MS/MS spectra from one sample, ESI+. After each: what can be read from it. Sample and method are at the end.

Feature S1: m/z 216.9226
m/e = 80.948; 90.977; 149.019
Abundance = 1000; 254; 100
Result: Probably not a sample metabolite as such: salt cluster ion, C2H2O4ClNa4+. RT = 0.3 min

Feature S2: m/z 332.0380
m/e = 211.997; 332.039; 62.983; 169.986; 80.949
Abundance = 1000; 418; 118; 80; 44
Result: Tentative formulas, best first: C9H19NO6PS2+, score 0.61. If right, neutral C9H18NO6PS2, [M+H]+. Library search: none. RT = 0.4 min

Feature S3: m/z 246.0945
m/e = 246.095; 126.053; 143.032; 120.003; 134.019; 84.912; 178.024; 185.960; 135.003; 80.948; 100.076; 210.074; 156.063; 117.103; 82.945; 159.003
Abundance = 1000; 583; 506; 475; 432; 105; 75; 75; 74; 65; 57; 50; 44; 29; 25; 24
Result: Likely formula C8H17NO6 ([M+Na]+, ion C8H17NNaO6+). RT = 0.3 min

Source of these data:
Sample origin: Mus musculus
Instrument: Q Exactive Plus
Extract: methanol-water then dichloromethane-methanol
Treatment: influenza A virus infection
Health: influenza
Method: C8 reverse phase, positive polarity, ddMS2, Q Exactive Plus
Material: plasma
Latitude and longitude as deposited: 35.19 N, 97.44 W
Title: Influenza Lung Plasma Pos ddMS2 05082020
